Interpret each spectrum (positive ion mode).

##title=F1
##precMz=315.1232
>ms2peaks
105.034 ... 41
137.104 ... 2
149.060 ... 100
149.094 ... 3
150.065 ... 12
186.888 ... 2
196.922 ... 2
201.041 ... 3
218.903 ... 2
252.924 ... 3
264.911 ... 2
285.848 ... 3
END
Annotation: [M+H]+ of C18H18O5, probably Diethylene glycol dibenzoate, O=C(OCCOCCOC(=O)c1ccccc1)c1ccccc1. This scan alone may not settle the call. (p = 0.80). Observed at 1040 s.
Peak formulas, by exact mass: m/z 105.034 C7H5O+ benzoyl; m/z 149.060 C9H9O2+
Chance of each structure for C18H18O5 [M+H]+: Diethylene glycol dibenzoate, O=C(OCCOCCOC(=O)c1ccccc1)c1ccccc1 (0.80); none of these (0.20)

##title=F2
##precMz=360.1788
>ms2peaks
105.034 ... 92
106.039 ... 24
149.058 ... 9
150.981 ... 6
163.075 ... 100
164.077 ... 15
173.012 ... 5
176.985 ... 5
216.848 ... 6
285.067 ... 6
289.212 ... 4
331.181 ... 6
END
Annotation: [M+NH4]+ of C20H22O5; probably Di(propylene glycol) dibenzoate, CC(COCC(C)OC(=O)c1ccccc1)OC(=O)c1ccccc1 or a near isomer. Likely class: Benzene and substituted derivatives. (p = 0.81). Observed at 1047 s.
Peak formulas, by exact mass: m/z 105.034 C7H5O+; m/z 149.058 C9H9O2+; m/z 163.075 C10H11O2+
Chance of each structure for C20H22O5 [M+NH4]+: Di(propylene glycol) dibenzoate, CC(COCC(C)OC(=O)c1ccccc1)OC(=O)c1ccccc1 (0.33); 2-(2-benzoyloxypropoxy)propyl benzoate, CC(COC(=O)c1ccccc1)OCC(C)OC(=O)c1ccccc1 (0.14); 2-(1-benzoyloxypropan-2-yloxy)propyl benzoate, CC(COC(=O)c1ccccc1)OC(C)COC(=O)c1ccccc1 (0.06); 3-(3-benzoyloxypropoxy)propyl benzoate, O=C(OCCCOCCCOC(=O)c1ccccc1)c1ccccc1 (0.04); none of these (0.43)

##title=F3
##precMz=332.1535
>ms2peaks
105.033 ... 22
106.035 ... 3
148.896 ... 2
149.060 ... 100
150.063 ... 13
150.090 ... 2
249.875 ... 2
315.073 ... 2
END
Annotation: Ion formula probably C18H22NO5+. Another ion of the same compound would help confirm this. (p = 0.81). Observed at 1052 s.
Peak formulas, by exact mass: m/z 105.033 C7H5O+; m/z 149.060 C9H9O2+

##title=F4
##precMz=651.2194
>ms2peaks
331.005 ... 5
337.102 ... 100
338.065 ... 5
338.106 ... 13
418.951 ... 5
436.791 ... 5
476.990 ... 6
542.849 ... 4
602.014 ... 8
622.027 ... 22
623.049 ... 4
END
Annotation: Ion formula probably C36H36NaO10+. (p = 0.59). Observed at 1057 s.

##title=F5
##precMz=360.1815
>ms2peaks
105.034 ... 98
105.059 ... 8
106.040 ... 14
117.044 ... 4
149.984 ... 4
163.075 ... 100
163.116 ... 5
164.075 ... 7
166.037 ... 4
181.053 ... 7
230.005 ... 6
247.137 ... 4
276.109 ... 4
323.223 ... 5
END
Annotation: [M+NH4]+ of C20H22O5; probably Di(propylene glycol) dibenzoate, CC(COCC(C)OC(=O)c1ccccc1)OC(=O)c1ccccc1 or a near isomer. (p = 0.79). Observed at 1087 s.
Peak formulas, by exact mass: m/z 105.034 C7H5O+; m/z 163.075 C10H11O2+
Chance of each structure for C20H22O5 [M+NH4]+: Di(propylene glycol) dibenzoate, CC(COCC(C)OC(=O)c1ccccc1)OC(=O)c1ccccc1 (0.33); 2-(2-benzoyloxypropoxy)propyl benzoate, CC(COC(=O)c1ccccc1)OCC(C)OC(=O)c1ccccc1 (0.14); 2-(1-benzoyloxypropan-2-yloxy)propyl benzoate, CC(COC(=O)c1ccccc1)OC(C)COC(=O)c1ccccc1 (0.06); 3-(3-benzoyloxypropoxy)propyl benzoate, O=C(OCCCOCCCOC(=O)c1ccccc1)c1ccccc1 (0.04); none of these (0.43)

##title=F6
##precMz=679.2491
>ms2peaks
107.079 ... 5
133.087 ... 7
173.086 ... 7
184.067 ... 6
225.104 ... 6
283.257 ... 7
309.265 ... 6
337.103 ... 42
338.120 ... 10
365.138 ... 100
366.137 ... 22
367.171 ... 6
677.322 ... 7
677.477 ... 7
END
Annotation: Unknown. Observed at 1126 s.

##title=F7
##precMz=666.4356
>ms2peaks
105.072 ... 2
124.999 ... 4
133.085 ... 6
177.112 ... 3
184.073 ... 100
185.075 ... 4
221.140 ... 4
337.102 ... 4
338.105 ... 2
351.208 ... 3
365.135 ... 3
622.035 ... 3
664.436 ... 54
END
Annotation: Ion formula probably C33H65NO10P+. (p = 0.52). Observed at 1138 s.
Peak formulas, by exact mass: m/z 133.085 C6H13O3+; m/z 184.073 C5H15NO4P+

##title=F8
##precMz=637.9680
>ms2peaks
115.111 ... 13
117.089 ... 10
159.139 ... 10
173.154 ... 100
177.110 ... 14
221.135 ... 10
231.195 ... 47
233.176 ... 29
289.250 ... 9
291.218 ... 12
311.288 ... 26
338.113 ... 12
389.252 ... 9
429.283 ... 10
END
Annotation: No confident match or formula. Observed at 1155 s.

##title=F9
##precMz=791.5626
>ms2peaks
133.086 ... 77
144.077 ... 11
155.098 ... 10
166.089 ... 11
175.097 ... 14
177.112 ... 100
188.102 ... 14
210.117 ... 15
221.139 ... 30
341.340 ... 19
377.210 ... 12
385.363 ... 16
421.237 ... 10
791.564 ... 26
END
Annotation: Unassigned. Observed at 1157 s.

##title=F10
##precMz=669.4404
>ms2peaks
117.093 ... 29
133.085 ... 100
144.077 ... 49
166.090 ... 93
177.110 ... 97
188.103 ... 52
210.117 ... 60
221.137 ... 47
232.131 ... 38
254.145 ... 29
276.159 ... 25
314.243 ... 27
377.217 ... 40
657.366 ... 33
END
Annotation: Ion formula probably C35H67NaO8P+. Another ion of the same compound would help confirm this. (p = 0.59). Observed at 1199 s.

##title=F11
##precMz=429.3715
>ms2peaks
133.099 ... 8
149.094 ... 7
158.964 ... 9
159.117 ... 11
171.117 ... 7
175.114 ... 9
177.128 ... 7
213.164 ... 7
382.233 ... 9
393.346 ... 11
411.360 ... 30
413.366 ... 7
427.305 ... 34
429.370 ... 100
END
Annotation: Ion formula probably C29H49O2+. Observed at 1204 s.

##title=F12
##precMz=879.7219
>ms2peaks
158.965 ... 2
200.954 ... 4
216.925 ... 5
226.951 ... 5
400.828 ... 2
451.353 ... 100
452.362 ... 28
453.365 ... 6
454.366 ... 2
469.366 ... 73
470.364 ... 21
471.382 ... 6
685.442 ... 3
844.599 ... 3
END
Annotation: Ion formula probably C58H96NaO4+. Likely class: Steroids and steroid derivatives. (p = 0.88). Observed at 1210 s.

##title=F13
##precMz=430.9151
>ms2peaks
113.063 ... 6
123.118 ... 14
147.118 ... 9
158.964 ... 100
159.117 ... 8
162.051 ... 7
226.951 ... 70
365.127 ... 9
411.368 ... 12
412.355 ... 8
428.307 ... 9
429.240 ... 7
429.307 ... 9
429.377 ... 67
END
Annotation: Reads as inorganic or metal-containing ion. This scan alone may not settle the call. (p = 0.68). Observed at 1217 s.

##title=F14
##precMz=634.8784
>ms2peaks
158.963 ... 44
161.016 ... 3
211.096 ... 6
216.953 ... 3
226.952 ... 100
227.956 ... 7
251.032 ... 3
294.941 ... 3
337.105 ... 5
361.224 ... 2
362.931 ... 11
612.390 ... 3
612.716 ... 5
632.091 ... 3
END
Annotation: Reads as inorganic or metal-containing ion. (p = 0.80). Observed at 1219 s.

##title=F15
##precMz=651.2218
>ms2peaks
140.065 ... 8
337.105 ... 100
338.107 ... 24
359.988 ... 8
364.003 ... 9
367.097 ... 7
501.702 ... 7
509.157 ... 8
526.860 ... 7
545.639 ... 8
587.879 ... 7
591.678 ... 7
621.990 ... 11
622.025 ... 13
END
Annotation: Tentatively Diethylene glycol dibenzoate, O=C(OCCOCCOC(=O)c1ccccc1)c1ccccc1 or a related isomer (C18H18O5, [2M+Na]+). Another ion of the same compound would help confirm this. (p = 0.56). Observed at 1241 s.

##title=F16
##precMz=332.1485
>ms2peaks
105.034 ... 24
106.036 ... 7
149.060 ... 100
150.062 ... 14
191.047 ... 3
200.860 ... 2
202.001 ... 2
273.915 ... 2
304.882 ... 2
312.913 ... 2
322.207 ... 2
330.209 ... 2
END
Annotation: Tentatively Diethylene glycol dibenzoate, O=C(OCCOCCOC(=O)c1ccccc1)c1ccccc1 (C18H18O5, [M+NH4]+). Another ion of the same compound would help confirm this. (p = 0.50). Observed at 1258 s.
Peak formulas, by exact mass: m/z 105.034 C7H5O+; m/z 149.060 C9H9O2+

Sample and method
Source given for the study: Colostethus panamansis
Mass spectrometer: maXis
Extract: ethyl acetate
Medium: R2A broth
Setting: ventral skin
Study: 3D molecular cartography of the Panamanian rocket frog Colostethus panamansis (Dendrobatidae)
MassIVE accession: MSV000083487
